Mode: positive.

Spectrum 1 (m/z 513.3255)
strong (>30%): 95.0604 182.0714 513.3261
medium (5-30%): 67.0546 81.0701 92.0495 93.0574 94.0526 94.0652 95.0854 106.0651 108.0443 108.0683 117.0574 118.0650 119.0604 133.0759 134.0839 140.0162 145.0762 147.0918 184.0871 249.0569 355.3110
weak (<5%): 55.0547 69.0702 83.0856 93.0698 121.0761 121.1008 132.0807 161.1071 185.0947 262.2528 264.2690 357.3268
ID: Fragments with one fitting formula: 147.0918 C9H11N2+, 145.0762 C9H9N2+, 133.0759 C8H9N2+, 121.1008 C9H13+, 119.0604 C7H7N2+, 118.0650 C8H8N+, 108.0443 C6H6NO+, 106.0651 C7H8N+, 95.0854 C7H11+, 95.0604 C5H7N2+, 94.0652 C6H8N+, 92.0495 C6H6N+, 81.0701 C6H9+, 69.0702 C5H9+, 67.0546 C5H7+. Candidate ion formulas, none certain: C29H45N4O2S+ (score 0.17, explains 100%). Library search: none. Retention 433 s.

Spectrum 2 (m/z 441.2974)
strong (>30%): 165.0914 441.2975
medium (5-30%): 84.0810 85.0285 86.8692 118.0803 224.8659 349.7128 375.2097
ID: Fragments with one fitting formula: 165.0914 C10H13O2+, 85.0285 C4H5O2+, 84.0810 C5H10N+. Formula: undetermined. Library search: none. Retention 363 s.

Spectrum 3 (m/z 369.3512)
strong (>30%): 95.0856 [C7H11+] 135.1166 [C10H15+] 301.2107 369.3513 [C27H45+ precursor]
medium (5-30%): 57.0703 [C4H9+] 69.0702 [C5H9+] 71.0857 [C5H11+] 81.0701 [C6H9+] 83.0858 [C6H11+] 85.1014 [C6H13+] 90.9766 93.0700 [C7H9+] 97.1013 [C7H13+] 107.0858 [C8H11+] 109.1013 [C8H13+] 111.1164 [C8H15+] 121.1013 [C9H13+] 123.1169 [C9H15+] 133.1010 [C10H13+] 137.1324 [C10H17+] 147.1173 [C11H15+] 149.1324 [C11H17+] 161.1326 [C12H17+] 163.1477 [C12H19+] 175.1480 [C13H19+ (C14H26 lost)] 189.1640 [C14H21+ (C13H24 lost)] 203.1799 [C15H23+ (C12H22 lost)] 205.1947 [C15H25+ (C12H20 lost)] 215.1801 [C16H23+ (C11H22 lost)] 219.2115 [C16H27+ (C11H18 lost)] 233.2263 [C17H29+ (C10H16 lost)] 243.2106 [C18H27+ (C9H18 lost)] 257.2269 [C19H29+ (C8H16 lost)] 259.2412 [C19H31+ (C8H14 lost)] 273.2545 287.2730 [C21H35+ (C6H10 lost)]
ID: The ion is C27H45+. Likely class: Steroids and steroid derivatives. (p = 1.00). Retention 407 s.

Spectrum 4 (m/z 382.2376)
strong (>30%): 135.0440 [C8H7O2+] 382.2383 [C24H32NO3+ precursor]
medium (5-30%): 72.0812 [C4H10N+] 84.0808 [C5H10N+] 98.0599 [C5H8NO+] 126.0909 [C7H12NO+] 131.0487 [C9H7O+]
weak (<5%): 70.0657 [C4H8N+] 208.0030 215.2251 314.8486 353.2692 380.0900
ID: [M+H]+ of C24H31NO3; a weak lead is O=C(C=CC=CCCCCCCC=Cc1ccc2c(c1)OCO2)N1CCCC1 or something close to it. Likely class: Benzodioxoles. (p = 0.56). Retention 363 s.
Ranked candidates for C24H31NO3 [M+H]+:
- O=C(C=CC=CCCCCCCC=Cc1ccc2c(c1)OCO2)N1CCCC1, p=56%
- other, p=44%

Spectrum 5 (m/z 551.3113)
strong (>30%): 515.2910 [C32H39N2O4+ (2 H2O lost)] 533.3004 [C32H41N2O5+ (H2O lost)] 551.3127 [C32H43N2O6+ precursor]
medium (5-30%): 65.9351 162.2013 394.0979 443.8399
ID: Tentative composition C32H43N2O6+. (p = 0.87). Retention 351 s.

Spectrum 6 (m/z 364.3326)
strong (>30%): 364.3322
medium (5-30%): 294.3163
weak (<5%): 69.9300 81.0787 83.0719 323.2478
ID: Candidate ion formulas, none certain: C22H42N3O+ (score 0.12, explains 40%). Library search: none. Retention 357 s.

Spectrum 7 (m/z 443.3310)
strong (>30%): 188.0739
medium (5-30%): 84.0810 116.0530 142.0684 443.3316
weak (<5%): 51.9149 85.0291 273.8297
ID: Fragments with one fitting formula: 84.0810 C5H10N+. Candidate ion formulas, none certain: C24H47N2O3S+ (score 0.22, explains 80%). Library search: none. Retention 377 s.

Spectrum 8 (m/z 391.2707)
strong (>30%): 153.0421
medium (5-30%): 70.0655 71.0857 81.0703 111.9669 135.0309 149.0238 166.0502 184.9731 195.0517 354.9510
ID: Fragments with one fitting formula: 81.0703 C6H9+, 71.0857 C5H11+, 70.0655 C4H8N+. Candidate ion formulas, none certain: C21H35N4O3+ (score 0.42, explains 82%). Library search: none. Retention 401 s.

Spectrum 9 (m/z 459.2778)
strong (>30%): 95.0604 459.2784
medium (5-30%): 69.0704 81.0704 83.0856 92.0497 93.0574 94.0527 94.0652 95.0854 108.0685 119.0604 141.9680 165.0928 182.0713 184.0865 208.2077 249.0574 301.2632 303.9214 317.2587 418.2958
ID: Fragments with one fitting formula: 119.0604 C7H7N2+, 95.0854 C7H11+, 95.0604 C5H7N2+, 94.0652 C6H8N+, 92.0497 C6H6N+, 83.0856 C6H11+, 81.0704 C6H9+, 69.0704 C5H9+. Formula: undetermined. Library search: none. Retention 407 s.

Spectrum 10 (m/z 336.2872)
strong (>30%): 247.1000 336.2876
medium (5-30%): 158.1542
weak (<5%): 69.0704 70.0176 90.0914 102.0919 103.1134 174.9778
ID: The ion is C19H39NNaO2+. This ion alone may not settle the call. Retention 361 s.

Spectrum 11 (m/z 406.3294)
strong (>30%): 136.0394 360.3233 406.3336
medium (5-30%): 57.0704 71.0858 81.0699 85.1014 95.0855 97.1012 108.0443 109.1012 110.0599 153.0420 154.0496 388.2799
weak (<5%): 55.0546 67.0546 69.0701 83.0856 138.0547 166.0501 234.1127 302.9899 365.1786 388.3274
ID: Mass differences fit CH2O2 to 360.3233. Fragments with one fitting formula: 154.0496 C7H8NO3+, 110.0599 C6H8NO+, 109.1012 C8H13+, 108.0443 C6H6NO+, 97.1012 C7H13+, 95.0855 C7H11+, 85.1014 C6H13+, 81.0699 C6H9+, 71.0858 C5H11+, 57.0704 C4H9+. Formula: undetermined. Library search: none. Retention 412 s.

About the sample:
Organism: Homo sapiens
Instrument: Q Exactive
Study design: Pilot metabolomics of people with rheumatoid arthritis on a diet intervention. Feces, blood plasma and blood serum were sampled before (day -14), at start (day 0) and after (day +14) the diet.
Treatment: Rox diet
Time: day 0 of diet
Material: feces
Clinical group: rheumatoid arthritis
Title: Pilot Data - Human Rheumatoid arthritis
